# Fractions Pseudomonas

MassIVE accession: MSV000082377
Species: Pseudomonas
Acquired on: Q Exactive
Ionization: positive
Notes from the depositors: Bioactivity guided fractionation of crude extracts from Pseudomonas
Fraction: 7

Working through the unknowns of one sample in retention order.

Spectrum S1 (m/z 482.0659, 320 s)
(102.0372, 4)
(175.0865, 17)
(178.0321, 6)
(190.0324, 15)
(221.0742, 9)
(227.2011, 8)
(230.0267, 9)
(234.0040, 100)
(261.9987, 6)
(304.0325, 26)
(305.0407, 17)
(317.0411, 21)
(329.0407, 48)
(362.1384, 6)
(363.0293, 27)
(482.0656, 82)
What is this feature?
Likely formula C23H19N3O3S3 ([M+H]+, ion C23H20N3O3S3+). Confidence 0.84.
Assigned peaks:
  482.0656 precursor
  363.0293 C16H15N2O2S3+
  329.0407 C16H13N2O2S2+
  317.0411 C15H13N2O2S2+
  261.9987 C12H8NO2S2+
  234.0040 C11H8NOS2+
  230.0267 C12H8NO2S+
  221.0742 C11H13N2OS+
  190.0324 C10H8NOS+
  178.0321 C9H8NOS+
  175.0865 C10H11N2O+
  102.0372 C4H8NS+

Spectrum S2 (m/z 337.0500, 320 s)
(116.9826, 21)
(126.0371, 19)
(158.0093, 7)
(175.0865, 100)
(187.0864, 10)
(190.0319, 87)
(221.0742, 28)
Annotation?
Tentative formulas, best first: C14H13N2O6S+ (88% of fragment height).

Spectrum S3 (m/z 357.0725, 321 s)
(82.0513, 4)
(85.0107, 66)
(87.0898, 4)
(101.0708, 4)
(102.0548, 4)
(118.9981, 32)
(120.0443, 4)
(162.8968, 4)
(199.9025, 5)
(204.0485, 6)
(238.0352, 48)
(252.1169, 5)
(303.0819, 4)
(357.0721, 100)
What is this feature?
Likely formula C18H16N2O2S2 ([M+H]+, ion C18H17N2O2S2+). Confidence 0.87.
Ranked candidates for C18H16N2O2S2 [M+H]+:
  0.13 Oc1ccccc1C1=NC(C2CSC(c3ccccc3O)=N2)CS1 (in silico)
  0.87 not listed
Assigned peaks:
  357.0721 precursor
  238.0352 C11H12NOS2+
  204.0485 C11H10NOS+
  120.0443 C7H6NO+
  118.9981 C4H7S2+
  102.0548 C4H8NO2+
  101.0708 C4H9N2O+
  85.0107 C4H5S+

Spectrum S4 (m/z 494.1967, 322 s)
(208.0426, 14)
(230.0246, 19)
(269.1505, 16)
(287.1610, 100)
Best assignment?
Tentative formulas, best first: C17H33N3NaO12+ (92% of fragment height).

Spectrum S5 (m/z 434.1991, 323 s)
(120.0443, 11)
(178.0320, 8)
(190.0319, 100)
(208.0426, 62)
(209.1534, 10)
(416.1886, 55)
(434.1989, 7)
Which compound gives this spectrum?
Neutral losses: H2O to 416.1886. Tentative formulas, best first: C17H33NNaO10+ (100% of fragment height); C23H32NO5S+ (98% of fragment height). Top candidate: [M+Na]+ of C17H33NO10. Assuming C17H33NNaO10+: assigned ions: 416.1886 C17H31NNaO9+, 209.1534 C13H21O2+, 208.0426 C4H11NNaO7+, 190.0319 C4H9NNaO6+, 178.0320 C3H9NNaO6+, 120.0443 C7H6NO+.

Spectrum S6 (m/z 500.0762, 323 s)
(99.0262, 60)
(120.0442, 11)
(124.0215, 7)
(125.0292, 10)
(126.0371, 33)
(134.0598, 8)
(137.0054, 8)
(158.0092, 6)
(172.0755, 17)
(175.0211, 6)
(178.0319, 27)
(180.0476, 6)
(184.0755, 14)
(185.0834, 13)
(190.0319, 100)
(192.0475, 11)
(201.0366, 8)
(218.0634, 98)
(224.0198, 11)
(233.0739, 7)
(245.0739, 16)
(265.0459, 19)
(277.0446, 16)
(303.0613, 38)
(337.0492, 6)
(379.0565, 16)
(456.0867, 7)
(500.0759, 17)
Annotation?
Likely formula C23H21N3O4S3 ([M+H]+, ion C23H22N3O4S3+). Confidence 0.85.
Assigned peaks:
  500.0759 precursor
  456.0867 C22H22N3O2S3+
  379.0565 C20H15N2O2S2+
  337.0492 C15H17N2OS3+
  303.0613 C15H15N2OS2+
  277.0446 C10H15NO4S2+•
  265.0459 C12H13N2OS2+
  245.0739 C13H13N2OS+
  233.0739 C12H13N2OS+
  224.0198 C10H10NOS2+
  218.0634 C12H12NOS+
  192.0475 C10H10NOS+
  190.0319 C10H8NOS+
  185.0834 C12H11NO+•
  180.0476 C9H10NOS+
  178.0319 C9H8NOS+
  175.0211 C10H7OS+
  172.0755 C11H10NO+
  158.0092 C6H8NS2+
  137.0054 C7H5OS+
  134.0598 C8H8NO+
  126.0371 C6H8NS+
  125.0292 C6H7NS+•
  124.0215 C6H6NS+
  120.0442 C7H6NO+
  99.0262 C5H7S+

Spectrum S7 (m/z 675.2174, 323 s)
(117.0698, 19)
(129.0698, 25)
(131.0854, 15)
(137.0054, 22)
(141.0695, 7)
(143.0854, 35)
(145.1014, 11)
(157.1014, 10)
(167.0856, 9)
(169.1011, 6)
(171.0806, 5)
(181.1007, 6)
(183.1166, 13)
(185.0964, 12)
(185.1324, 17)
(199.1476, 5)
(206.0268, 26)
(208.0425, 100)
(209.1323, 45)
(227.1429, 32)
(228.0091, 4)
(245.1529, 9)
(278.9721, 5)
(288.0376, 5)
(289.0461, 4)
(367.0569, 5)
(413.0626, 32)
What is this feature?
Low-mass fragments fit 169.1011 C13H13+, 157.1014 C12H13+, 145.1014 C11H13+, 143.0854 C11H11+, 141.0695 C11H9+, 131.0854 C10H11+, 129.0698 C10H9+, 117.0698 C9H9+. Tentative formulas, best first: C27H39N4O14S+ (100% of fragment height).

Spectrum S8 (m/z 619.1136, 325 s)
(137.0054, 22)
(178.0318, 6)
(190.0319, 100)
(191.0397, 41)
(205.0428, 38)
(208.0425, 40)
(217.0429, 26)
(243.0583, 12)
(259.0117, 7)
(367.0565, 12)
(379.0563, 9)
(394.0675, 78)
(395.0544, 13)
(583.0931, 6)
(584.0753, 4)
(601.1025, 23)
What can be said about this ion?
Best ion formula, uncertain: C30H27N4O5S3+. Another ion of the same compound would help confirm this. Confidence 0.67.
Assigned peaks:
  601.1025 C30H25N4O4S3+
  584.0753 C30H22N3O4S3+
  583.0931 C30H23N4O3S3+
  208.0425 C10H10NO2S+
  205.0428 C10H9N2OS+
  191.0397 C10H9NOS+•
  190.0319 C10H8NOS+
  178.0318 C9H8NOS+
  137.0054 C7H5OS+

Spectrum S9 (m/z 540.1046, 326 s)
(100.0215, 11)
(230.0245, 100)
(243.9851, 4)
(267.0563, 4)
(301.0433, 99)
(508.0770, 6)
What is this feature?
Tentative formulas, best first: C20H27KN3O10S+ (100% of fragment height).

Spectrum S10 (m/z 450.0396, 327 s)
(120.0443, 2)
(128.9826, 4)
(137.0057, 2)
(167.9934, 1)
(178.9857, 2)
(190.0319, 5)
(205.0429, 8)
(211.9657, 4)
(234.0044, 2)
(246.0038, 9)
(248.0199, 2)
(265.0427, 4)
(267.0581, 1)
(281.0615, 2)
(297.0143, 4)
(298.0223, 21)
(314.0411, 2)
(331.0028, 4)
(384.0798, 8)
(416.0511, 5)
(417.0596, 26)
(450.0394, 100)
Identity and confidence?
Neutral losses: H2S to 416.0511. Tentative formulas, best first: C16H17N3NaO7S2+ (100% of fragment height).

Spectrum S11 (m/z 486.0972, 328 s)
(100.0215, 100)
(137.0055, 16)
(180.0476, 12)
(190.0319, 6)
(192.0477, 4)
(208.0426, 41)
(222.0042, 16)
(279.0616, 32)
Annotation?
Best ion formula, uncertain: C23H24N3O3S3+. Confidence 0.64.
Assigned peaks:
  279.0616 C13H15N2OS2+
  222.0042 C10H8NOS2+
  208.0426 C10H10NO2S+
  192.0477 C10H10NOS+
  190.0319 C10H8NOS+
  180.0476 C9H10NOS+
  137.0055 C7H5OS+
  100.0215 C4H6NS+

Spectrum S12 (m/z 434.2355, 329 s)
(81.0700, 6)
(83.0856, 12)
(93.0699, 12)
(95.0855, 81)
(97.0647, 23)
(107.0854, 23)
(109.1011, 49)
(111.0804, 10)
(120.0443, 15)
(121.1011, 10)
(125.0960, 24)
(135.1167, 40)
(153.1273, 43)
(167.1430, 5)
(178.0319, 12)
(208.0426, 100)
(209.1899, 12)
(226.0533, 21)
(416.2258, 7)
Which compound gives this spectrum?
Likely formula C24H35NO4S ([M+H]+, ion C24H36NO4S+). Confidence 0.85.
Assigned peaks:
  416.2258 C24H34NO3S+
  226.0533 C10H12NO3S+
  209.1899 C14H25O+
  208.0426 C10H10NO2S+
  178.0319 C9H8NOS+
  167.1430 C11H19O+
  153.1273 C10H17O+
  135.1167 C10H15+
  125.0960 C8H13O+
  121.1011 C9H13+
  120.0443 C7H6NO+
  111.0804 C7H11O+
  109.1011 C8H13+
  107.0854 C8H11+
  97.0647 C6H9O+
  95.0855 C7H11+
  93.0699 C7H9+
  83.0856 C6H11+
  81.0700 C6H9+

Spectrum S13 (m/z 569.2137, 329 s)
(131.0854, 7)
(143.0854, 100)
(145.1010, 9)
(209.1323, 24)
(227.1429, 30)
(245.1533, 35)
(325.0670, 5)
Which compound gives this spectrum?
Low-mass fragments fit 145.1010 C11H13+, 143.0854 C11H11+, 131.0854 C10H11+. Tentative formulas, best first: C32H34NaO8+ (96% of fragment height); C29H33N2O10+ (96% of fragment height).

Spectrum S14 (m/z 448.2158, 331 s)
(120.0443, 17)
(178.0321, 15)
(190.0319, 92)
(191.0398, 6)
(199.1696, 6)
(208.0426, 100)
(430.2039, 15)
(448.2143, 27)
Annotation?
Neutral losses: H2O to 430.2039. Tentative formulas, best first: C24H34NO5S+ (100% of fragment height). Top candidate: [M+H]+ of C24H33NO5S. Assuming C24H34NO5S+: assigned ions: 430.2039 C24H32NO4S+, 208.0426 C10H10NO2S+, 199.1696 C12H23O2+, 190.0319 C10H8NOS+, 178.0321 C9H8NOS+, 120.0443 C7H6NO+.

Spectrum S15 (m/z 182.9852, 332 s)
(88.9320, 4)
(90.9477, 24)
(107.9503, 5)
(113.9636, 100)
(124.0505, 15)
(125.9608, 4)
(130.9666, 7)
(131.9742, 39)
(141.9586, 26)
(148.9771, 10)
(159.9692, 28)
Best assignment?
Likely inorganic or metal-containing ion. Confidence 0.80.

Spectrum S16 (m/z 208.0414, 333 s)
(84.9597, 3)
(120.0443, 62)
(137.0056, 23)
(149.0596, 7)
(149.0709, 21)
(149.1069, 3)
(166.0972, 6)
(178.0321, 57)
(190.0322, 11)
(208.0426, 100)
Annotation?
Likely formula C10H9NO2S ([M+H]+, ion C10H10NO2S+). Confidence 0.81.
Assigned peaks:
  208.0426 precursor
  190.0322 C10H8NOS+
  178.0321 C9H8NOS+
  149.0596 C9H9O2+
  137.0056 C7H5OS+
  120.0443 C7H6NO+

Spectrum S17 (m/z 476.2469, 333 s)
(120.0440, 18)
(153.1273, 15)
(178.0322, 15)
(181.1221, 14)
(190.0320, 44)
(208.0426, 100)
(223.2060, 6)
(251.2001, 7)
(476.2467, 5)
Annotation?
Tentative formulas, best first: C26H38NO5S+ (92% of fragment height); C20H39NNaO10+ (95% of fragment height). Assuming C26H38NO5S+: assigned ions: 251.2001 C16H27O2+, 223.2060 C15H27O+, 208.0426 C10H10NO2S+, 190.0320 C10H8NOS+, 181.1221 C11H17O2+, 178.0322 C9H8NOS+, 153.1273 C10H17O+, 120.0440 C7H6NO+.

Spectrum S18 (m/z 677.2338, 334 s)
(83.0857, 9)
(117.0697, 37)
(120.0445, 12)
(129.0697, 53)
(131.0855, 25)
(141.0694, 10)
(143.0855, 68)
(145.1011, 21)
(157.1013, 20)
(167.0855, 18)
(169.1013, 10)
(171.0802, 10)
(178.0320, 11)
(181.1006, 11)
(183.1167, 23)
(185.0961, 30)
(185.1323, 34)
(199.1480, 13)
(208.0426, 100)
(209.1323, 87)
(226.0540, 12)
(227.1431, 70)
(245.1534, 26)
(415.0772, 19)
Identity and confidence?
Low-mass fragments fit 169.1013 C13H13+, 157.1013 C12H13+, 145.1011 C11H13+, 143.0855 C11H11+, 141.0694 C11H9+, 131.0855 C10H11+, 129.0697 C10H9+, 117.0697 C9H9+, 83.0857 C6H11+. Tentative formulas, best first: C27H41N4O14S+ (100% of fragment height).

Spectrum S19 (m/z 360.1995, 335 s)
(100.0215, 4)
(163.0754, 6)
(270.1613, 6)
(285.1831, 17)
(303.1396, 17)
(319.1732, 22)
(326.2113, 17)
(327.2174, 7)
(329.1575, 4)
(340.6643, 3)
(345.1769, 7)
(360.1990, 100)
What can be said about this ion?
Neutral losses: CH5N to 329.1575, H2S to 326.2113.
